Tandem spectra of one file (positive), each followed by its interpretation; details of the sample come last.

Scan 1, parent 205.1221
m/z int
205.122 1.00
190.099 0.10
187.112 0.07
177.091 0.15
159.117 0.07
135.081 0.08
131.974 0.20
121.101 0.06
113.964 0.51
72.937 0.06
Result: Ion formula C13H17O2+; adduct and structure open. A better scan would help confirm this. Retention 6.9 min.

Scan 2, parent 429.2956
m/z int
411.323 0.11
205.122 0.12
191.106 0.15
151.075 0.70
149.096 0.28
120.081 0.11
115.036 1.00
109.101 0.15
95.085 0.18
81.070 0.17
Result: By mass alone: 149.096 C10H13O+, 120.081 C8H10N+, 109.101 C8H13+, 95.085 C7H11+, 81.070 C6H9+. No formula scored well. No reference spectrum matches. Retention 6.7 min.

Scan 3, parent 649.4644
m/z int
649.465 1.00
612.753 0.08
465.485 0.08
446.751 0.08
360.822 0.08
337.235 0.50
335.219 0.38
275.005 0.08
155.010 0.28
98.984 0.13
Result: Formula candidates: C36H66NaO8+, score 0.22. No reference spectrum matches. Retention 6.8 min.

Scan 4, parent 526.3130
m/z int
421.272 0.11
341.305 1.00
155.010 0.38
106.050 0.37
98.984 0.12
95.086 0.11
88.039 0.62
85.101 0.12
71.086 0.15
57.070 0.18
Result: Tentatively the lipid LPS 18:0 (C24H48NO9P, [M+H]+). Confidence 0.70. Retention 6.8 min.
Peaks: 421.272 C21H42O6P+; 341.305 C21H41O3+; 155.010 C3H8O5P+; 106.050 C3H8NO3+; 98.984 H4O4P+; 95.086 C7H11+; 88.039 C3H6NO2+; 85.101 C6H13+; 71.086 C5H11+; 57.070 C4H9+

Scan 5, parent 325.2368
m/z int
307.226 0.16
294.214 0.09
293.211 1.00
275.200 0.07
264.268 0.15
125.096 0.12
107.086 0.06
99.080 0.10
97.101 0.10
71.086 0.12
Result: Tentatively the lipid FA 18:3;O2 methyl ester (C19H32O4, [M+H]+). Confidence 0.66. Retention 6.8 min.
Peaks: 307.226 C19H31O3+ (loss of H2O); 293.211 C18H29O3+ (loss of CH4O); 275.200 C18H27O2+ (loss of CH6O2); 125.096 C8H13O+; 107.086 C8H11+; 99.080 C6H11O+; 97.101 C7H13+; 71.086 C5H11+

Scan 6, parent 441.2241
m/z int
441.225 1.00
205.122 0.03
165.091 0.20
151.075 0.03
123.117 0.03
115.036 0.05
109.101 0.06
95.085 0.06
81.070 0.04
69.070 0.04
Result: C24H34NaO6+; most likely C24H34O6 as [M+Na]+. No structure assigned. Confidence 0.71. Retention 6.7 min.
Peaks: 441.225 C24H34NaO6+ precursor; 205.122 C13H17O2+; 165.091 C10H13O2+; 151.075 C9H11O2+; 123.117 C9H15+; 115.036 C3H8NaO3+; 109.101 C8H13+; 95.085 C7H11+; 81.070 C6H9+; 69.070 C5H9+

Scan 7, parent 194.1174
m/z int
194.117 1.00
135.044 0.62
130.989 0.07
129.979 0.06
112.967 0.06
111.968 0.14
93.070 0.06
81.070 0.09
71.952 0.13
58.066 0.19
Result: C11H16NO2+; most likely C11H16NO2 as [M]+. No structure assigned. Confidence 0.71. Retention 6.6 min.
Ranked candidates for C11H16NO2 [M]+: 0.44 (4-carboxyphenyl)methyl-trimethylazanium, C[N+](C)(C)Cc1ccc(C(=O)O)cc1; 0.56 not listed
Peaks: 194.117 C11H16NO2+ precursor; 135.044 C8H7O2+ (loss of C3H9N); 93.070 C7H9+; 81.070 C6H9+; 58.066 C3H8N+

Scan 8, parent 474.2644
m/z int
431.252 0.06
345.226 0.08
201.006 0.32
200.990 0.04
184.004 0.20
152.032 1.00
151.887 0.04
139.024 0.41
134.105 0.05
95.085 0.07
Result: C25H41NNaO4S+; most likely C25H41NO4S as [M+Na]+. No structure assigned. Confidence 0.87. Retention 6.7 min.
Ranked candidates for C25H41NO4S [M+Na]+: 0.48 CC(=O)NC(CS(=O)CC=C(C)CCC=C(C)CCC=C(C)CCC=C(C)C)C(=O)O; 0.52 not listed
Peaks: 152.032 C5H7NNaO3+; 95.085 C7H11+

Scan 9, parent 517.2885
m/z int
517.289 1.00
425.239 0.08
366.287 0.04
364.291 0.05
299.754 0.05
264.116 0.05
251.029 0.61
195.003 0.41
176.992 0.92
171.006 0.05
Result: Tentatively the lipid LPG O-18:2 (C24H47O8P, [M+Na]+). Confidence 0.66. Retention 6.9 min.
Peaks: 517.289 C24H47NaO8P+ precursor; 251.029 C6H13NaO7P+; 195.003 C3H9NaO6P+; 176.992 C3H7NaO5P+

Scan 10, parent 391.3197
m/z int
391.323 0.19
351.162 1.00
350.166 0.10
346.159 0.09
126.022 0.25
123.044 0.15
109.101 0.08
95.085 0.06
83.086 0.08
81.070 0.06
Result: Ion formula C25H43O3+; adduct and structure open. A better scan would help confirm this. Some main peaks are unassigned, so the spectrum may be mixed. Retention 6.7 min.

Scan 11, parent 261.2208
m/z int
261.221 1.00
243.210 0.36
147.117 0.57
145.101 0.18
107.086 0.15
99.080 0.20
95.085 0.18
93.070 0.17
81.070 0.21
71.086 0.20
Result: Tentatively the lipid FA 18:3 (C18H30O2, [M+H-H2O]+). Confidence 0.52. Retention 6.7 min.
Peaks: 261.221 C18H29O+ precursor; 243.210 C18H27+ (loss of H2O); 147.117 C11H15+; 145.101 C11H13+; 107.086 C8H11+; 99.080 C6H11O+; 95.085 C7H11+; 93.070 C7H9+; 81.070 C6H9+; 71.086 C5H11+

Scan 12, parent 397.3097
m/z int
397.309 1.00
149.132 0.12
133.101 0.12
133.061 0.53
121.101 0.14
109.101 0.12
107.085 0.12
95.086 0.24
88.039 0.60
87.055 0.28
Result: Ion formula C27H41O2+; adduct and structure open. A better scan would help confirm this. Confidence 0.91. Retention 6.9 min.
Peaks: 397.309 C27H41O2+ precursor; 149.132 C11H17+; 133.101 C10H13+; 121.101 C9H13+; 109.101 C8H13+; 107.085 C8H11+; 95.086 C7H11+

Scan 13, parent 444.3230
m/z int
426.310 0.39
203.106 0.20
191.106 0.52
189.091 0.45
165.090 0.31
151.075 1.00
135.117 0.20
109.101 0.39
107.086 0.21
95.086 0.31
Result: Formula candidates: C24H47NO4P+, score 0.63; C26H42N3O3+, score 0.10. The first would be C24H46NO4P as [M+H]+. Under C24H47NO4P+: fragment formulas: 135.117 C10H15+, 109.101 C8H13+, 107.086 C8H11+, 95.086 C7H11+. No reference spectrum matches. Retention 6.9 min.

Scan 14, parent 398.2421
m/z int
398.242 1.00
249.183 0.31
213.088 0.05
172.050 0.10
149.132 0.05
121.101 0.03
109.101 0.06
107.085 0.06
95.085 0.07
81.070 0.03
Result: By mass alone: 172.050 C9H6N3O+, 121.101 C9H13+, 109.101 C8H13+, 107.085 C8H11+, 95.085 C7H11+, 81.070 C6H9+. No formula scored well. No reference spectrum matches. Retention 6.8 min.

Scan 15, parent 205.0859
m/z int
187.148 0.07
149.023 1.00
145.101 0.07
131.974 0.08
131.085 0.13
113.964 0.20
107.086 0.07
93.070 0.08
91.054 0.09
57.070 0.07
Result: [M+H-H2O]+ of C12H14O4, probably Monobutyl phthalate, CCCCOC(=O)c1ccccc1C(=O)O. Confidence 0.70. Retention 6.8 min.
Ranked candidates for C12H14O4 [M+H-H2O]+: 0.70 Monobutyl phthalate, CCCCOC(=O)c1ccccc1C(=O)O; 0.30 not listed
Peaks: 149.023 C8H5O3+ (*C(=O)c1ccccc1C(=O)O); 131.085 C10H11+ (loss of C2H2O3); 107.086 C8H11+ (loss of C4H2O3); 93.070 C7H9+; 91.054 C7H7+; 57.070 C4H9+ (*CCCC)

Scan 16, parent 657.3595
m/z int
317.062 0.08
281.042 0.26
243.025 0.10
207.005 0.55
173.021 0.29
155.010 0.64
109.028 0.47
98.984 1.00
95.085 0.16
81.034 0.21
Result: By mass alone: 109.028 C6H5O2+, 95.085 C7H11+, 81.034 C5H5O+. Formula candidates: C30H58O13P+, score 0.34; C35H54NaO10+, score 0.12. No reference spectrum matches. Retention 6.7 min.

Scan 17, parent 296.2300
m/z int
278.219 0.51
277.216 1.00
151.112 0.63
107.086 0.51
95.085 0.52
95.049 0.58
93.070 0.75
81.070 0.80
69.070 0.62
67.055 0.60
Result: Tentatively the lipid FA 18:3;O (C18H30O3, [M+H]+). What was isolated is the M+1 isotope of that ion. Confidence 0.66. Retention 6.7 min.

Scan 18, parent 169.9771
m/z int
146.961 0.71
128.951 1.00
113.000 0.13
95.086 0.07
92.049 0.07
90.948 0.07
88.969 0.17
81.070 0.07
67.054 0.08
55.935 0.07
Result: Likely inorganic or metal-containing ion. Confidence 0.80. Retention 6.9 min.

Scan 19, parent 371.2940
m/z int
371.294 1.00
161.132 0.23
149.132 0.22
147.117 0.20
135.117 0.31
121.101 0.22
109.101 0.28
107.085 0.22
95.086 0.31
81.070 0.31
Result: Likely Methyl Deoxycholate, COC(=O)CCC(C)C1CCC2C3CCC4CC(O)CCC4(C)C3CC(O)C12C or a close isomer (C25H42O4, [M+H-2H2O]+). Confidence 0.84. Retention 6.7 min.
Ranked candidates: 0.48 Methyl Deoxycholate, COC(=O)CCC(C)C1CCC2C3CCC4CC(O)CCC4(C)C3CC(O)C12C as [M+H-2H2O]+; 0.06 COC(=O)CCC(C)C1CCC2C3C(O)CC4CC(O)CCC4(C)C3CCC12C as [M+H-2H2O]+; 0.05 COC(=O)CCC(C)C1CCC2C3CCC4C=CCCC4(C)C3CC(O)C12C as [M+H-H2O]+; 0.05 COC(=O)CCC(C)C1CCC2C3CCC4CC(O)CCC4(C)C3C(O)CC12C as [M+H-2H2O]+; 0.03 CC(CCC(=O)O)C1(C)CCC2C3C(O)CC4CC(O)CCC4(C)C3CCC21C as [M+H-2H2O]+; 0.33 not listed
Peaks: 371.294 C25H39O2+ precursor; 161.132 C12H17+; 149.132 C11H17+; 147.117 C11H15+; 135.117 C10H15+; 121.101 C9H13+; 109.101 C8H13+; 107.085 C8H11+; 95.086 C7H11+; 81.070 C6H9+

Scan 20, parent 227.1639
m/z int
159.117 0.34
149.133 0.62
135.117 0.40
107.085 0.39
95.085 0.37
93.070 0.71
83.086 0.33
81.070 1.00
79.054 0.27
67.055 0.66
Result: C13H23O3+; most likely C13H22O3 as [M+H]+. No structure assigned. Likely class: Fatty Acyls. Confidence 0.76. Retention 6.7 min.
Peaks: 159.117 C12H15+ (loss of CH8O3); 149.133 C11H17+ (loss of C2H6O3); 135.117 C10H15+ (loss of C3H8O3); 107.085 C8H11+; 95.085 C7H11+; 93.070 C7H9+; 83.086 C6H11+; 81.070 C6H9+; 79.054 C6H7+; 67.055 C5H7+

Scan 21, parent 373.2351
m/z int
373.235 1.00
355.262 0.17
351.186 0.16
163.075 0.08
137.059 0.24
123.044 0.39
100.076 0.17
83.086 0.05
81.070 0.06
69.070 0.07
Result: Tentative composition C21H34NaO4+. A better scan would help confirm this. Confidence 0.71. Retention 6.7 min.
Peaks: 373.235 C21H34NaO4+ precursor; 163.075 C10H11O2+; 137.059 C8H9O2+; 123.044 C7H7O2+; 83.086 C6H11+; 81.070 C6H9+; 69.070 C5H9+

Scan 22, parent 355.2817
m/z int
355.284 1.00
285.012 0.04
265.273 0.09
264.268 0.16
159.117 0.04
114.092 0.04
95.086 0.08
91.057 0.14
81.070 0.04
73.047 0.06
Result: By mass alone: 114.092 C6H12NO+, 95.086 C7H11+, 81.070 C6H9+. No formula scored well. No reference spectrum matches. Retention 6.8 min.

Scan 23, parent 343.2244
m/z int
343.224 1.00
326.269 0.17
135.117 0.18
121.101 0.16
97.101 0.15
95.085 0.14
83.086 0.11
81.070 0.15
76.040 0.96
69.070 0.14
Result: Ion formula C20H32NaO3+; adduct and structure open. Another ion of the same compound would help confirm this. Retention 6.8 min.

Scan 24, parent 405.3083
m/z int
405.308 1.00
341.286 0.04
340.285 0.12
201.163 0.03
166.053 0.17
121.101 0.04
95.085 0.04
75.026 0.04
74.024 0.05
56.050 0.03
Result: By mass alone: 121.101 C9H13+, 95.085 C7H11+, 74.024 C2H4NO2+, 56.050 C3H6N+. No formula scored well. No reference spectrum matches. Retention 6.7 min.

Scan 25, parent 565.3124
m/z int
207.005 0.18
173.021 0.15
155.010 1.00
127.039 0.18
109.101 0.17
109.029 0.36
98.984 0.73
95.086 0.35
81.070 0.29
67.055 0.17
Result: Tentative composition C27H50O10P+. Confidence 0.74. Retention 6.7 min.
Peaks: 207.005 C6H8O6P+; 173.021 C3H10O6P+; 155.010 C3H8O5P+; 127.039 C6H7O3+; 109.101 C8H13+; 109.029 C6H5O2+; 98.984 H4O4P+; 95.086 C7H11+; 81.070 C6H9+; 67.055 C5H7+

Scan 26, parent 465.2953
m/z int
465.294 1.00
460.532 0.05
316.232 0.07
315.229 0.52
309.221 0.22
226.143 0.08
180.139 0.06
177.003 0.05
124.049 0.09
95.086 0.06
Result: By mass alone: 95.086 C7H11+. No formula scored well. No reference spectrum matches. Retention 6.7 min.

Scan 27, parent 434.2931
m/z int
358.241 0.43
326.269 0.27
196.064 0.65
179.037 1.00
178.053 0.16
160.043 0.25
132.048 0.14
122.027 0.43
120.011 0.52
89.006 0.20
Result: [M+H]+ of C22H43NO5S; a weak lead is CCCCCCCCCCCCCCCC(=O)NC(CSCC(O)CO)C(=O)O or something close to it. Confidence 0.51. Retention 6.8 min.
Ranked candidates for C22H43NO5S [M+H]+: 0.51 CCCCCCCCCCCCCCCC(=O)NC(CSCC(O)CO)C(=O)O; 0.09 CCCCCCCCCCCCCCCC(=O)NC(CSC(CO)CO)C(=O)O; 0.40 not listed
Peaks: 358.241 C19H36NO3S+ (loss of C3H8O2); 326.269 C19H36NO3+; 196.064 C6H14NO4S+; 179.037 C6H11O4S+; 178.053 C6H12NO3S+; 160.043 C6H10NO2S+; 132.048 C5H10NOS+; 122.027 C3H8NO2S+; 120.011 C3H6NO2S+; 89.006 C3H5OS+

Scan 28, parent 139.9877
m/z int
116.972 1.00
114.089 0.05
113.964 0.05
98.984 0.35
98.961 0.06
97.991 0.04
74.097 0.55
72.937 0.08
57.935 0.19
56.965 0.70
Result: Likely inorganic or metal-containing ion. A better scan would help confirm this. Confidence 0.78. Retention 6.6 min.

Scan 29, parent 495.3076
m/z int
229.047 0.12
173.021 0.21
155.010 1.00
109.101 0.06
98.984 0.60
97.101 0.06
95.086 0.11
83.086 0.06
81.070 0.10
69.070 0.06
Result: C24H48O8P+; most likely C24H47O8P as [M+H]+. No structure assigned. Likely class: Glycerophospholipids. Confidence 0.99. Retention 6.9 min.
Peaks: 229.047 C6H14O7P+; 173.021 C3H10O6P+; 155.010 C3H8O5P+; 109.101 C8H13+; 98.984 H4O4P+; 97.101 C7H13+; 95.086 C7H11+; 83.086 C6H11+; 81.070 C6H9+; 69.070 C5H9+

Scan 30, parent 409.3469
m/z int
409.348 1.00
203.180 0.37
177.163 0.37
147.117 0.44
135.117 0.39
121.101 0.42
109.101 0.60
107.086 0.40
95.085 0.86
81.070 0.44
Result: Ion formula C29H45O+; adduct and structure open. A better scan would help confirm this. Confidence 0.94. Retention 6.7 min.
Peaks: 409.348 C29H45O+ precursor; 203.180 C15H23+; 177.163 C13H21+; 147.117 C11H15+; 135.117 C10H15+; 121.101 C9H13+; 109.101 C8H13+; 107.086 C8H11+; 95.085 C7H11+; 81.070 C6H9+

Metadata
Organism or sample type: Homo sapiens
Instrument: Q Exactive
Preparation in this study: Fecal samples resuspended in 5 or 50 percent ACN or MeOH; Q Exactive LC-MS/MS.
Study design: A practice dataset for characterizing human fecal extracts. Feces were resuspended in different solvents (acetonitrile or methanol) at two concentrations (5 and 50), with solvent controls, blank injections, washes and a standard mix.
Extract: 50% methanol
Material: feces
Data set: Fecal characterization test dataset
